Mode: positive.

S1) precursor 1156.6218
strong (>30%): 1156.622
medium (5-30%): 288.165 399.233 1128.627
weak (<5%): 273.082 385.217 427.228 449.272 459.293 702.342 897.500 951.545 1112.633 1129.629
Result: Losses from the precursor: CO to 1128.627, CO2 to 1112.633. No formula scored well. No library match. Elutes at 7.5 min.

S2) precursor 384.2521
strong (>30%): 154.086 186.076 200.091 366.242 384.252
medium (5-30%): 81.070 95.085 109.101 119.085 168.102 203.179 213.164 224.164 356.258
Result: Losses from the precursor: H2O to 366.242, CO to 356.258. Fragments with one fitting formula: 154.086 C8H12NO2+, 119.085 C9H11+, 109.101 C8H13+, 95.085 C7H11+, 81.070 C6H9+. No formula scored well. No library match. Elutes at 7.5 min.

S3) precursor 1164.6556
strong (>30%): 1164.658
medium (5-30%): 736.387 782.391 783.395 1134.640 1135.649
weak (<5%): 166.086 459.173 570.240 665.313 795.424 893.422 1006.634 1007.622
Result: No formula scored well. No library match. Elutes at 7.5 min.

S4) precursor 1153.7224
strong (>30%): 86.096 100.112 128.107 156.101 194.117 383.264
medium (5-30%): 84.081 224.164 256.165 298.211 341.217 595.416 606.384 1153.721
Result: Likely formula C59H96N10O13 ([M+H]+, ion C59H97N10O13+). Elutes at 7.5 min.
Assigned peaks: m/z 84.081 C5H10N+; m/z 86.096 C5H12N+; m/z 100.112 C6H14N+; m/z 128.107 C7H14NO+; m/z 156.101 C8H14NO2+; m/z 194.117 C11H16NO2+; m/z 224.164 C13H22NO2+; m/z 256.165 C12H22N3O3+; m/z 298.211 C15H28N3O3+; m/z 1153.721 C59H97N10O13+ (precursor)

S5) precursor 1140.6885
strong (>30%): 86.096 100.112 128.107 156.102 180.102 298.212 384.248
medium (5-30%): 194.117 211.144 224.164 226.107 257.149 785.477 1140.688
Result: Tentatively Clavariopsin D, CCC(C)C1C(O)=NCC(=O)N(C)C(C(C)C)C(O)=NC(Cc2ccc(OC)cc2)C(=O)OC(C(C)C)C(=O)N2CCCCC2C(=O)N(C)C(C(C)C)C(O)=NC(C(C)C)C(=O)N(C)C(CC(=O)O)C(=O)N(C)C(C(C)C)C(=O)N1C or a related isomer (C58H93N9O14, [M+H]+). Likely class: Peptidomimetics. Elutes at 7.6 min.
Assigned peaks: m/z 86.096 C5H12N+; m/z 100.112 C6H14N+; m/z 128.107 C7H14NO+; m/z 156.102 C8H14NO2+; m/z 180.102 C10H14NO2+; m/z 194.117 C11H16NO2+; m/z 211.144 C11H19N2O2+; m/z 224.164 C13H22NO2+; m/z 226.107 C11H16NO4+; m/z 257.149 C12H21N2O4+; m/z 298.212 C15H28N3O3+; m/z 384.248 C19H34N3O5+; m/z 1140.688 C58H94N9O14+ (precursor)

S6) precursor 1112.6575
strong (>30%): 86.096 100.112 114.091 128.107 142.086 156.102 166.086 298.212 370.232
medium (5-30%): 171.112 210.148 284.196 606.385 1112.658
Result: Tentatively CCC(C)C1C(=O)N(C)C(C(C)CC)C(=O)NCC(=O)N(C)C(C(C)C)C(=O)NC(Cc2ccc(O)cc2)C(=O)OC(C)C(=O)N2CCCCC2C(=O)N(C)C(C(C)C)C(=O)NC(C(C)C)C(=O)N(C)C(CC(=O)O)C(=O)N1C or a related isomer (C56H89N9O14, [M+H]+). Elutes at 7.6 min.
Assigned peaks: m/z 86.096 C5H12N+; m/z 100.112 C6H14N+; m/z 114.091 C6H12NO+; m/z 128.107 C7H14NO+; m/z 142.086 C7H12NO2+; m/z 156.102 C8H14NO2+; m/z 166.086 C9H12NO2+; m/z 171.112 C8H15N2O2+; m/z 210.148 C12H20NO2+; m/z 284.196 C14H26N3O3+; m/z 298.212 C15H28N3O3+; m/z 370.232 C18H32N3O5+; m/z 1112.658 C56H90N9O14+ (precursor)

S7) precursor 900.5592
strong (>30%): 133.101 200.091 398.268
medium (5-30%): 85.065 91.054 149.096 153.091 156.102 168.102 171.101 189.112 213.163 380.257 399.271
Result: Fragments with one fitting formula: 171.101 C9H15O3+, 156.102 C8H14NO2+, 149.096 C10H13O+, 133.101 C10H13+, 91.054 C7H7+, 85.065 C5H9O+. No formula scored well. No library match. Elutes at 7.6 min.

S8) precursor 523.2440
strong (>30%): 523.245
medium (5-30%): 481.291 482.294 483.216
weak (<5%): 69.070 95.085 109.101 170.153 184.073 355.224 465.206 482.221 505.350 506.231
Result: Tentative composition C32H36NaO5+. This ion alone may not settle the call. Elutes at 7.7 min.

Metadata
Source: Alternaria
Instrument: Q Exactive
Extract: ethyl acetate
Time: 3 weeks
Material: fungal culture extract
Method: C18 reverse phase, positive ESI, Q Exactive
Data set: Chemical and Genetic Fungal Diversity
Keywords: LCMS, ALTERNARIA
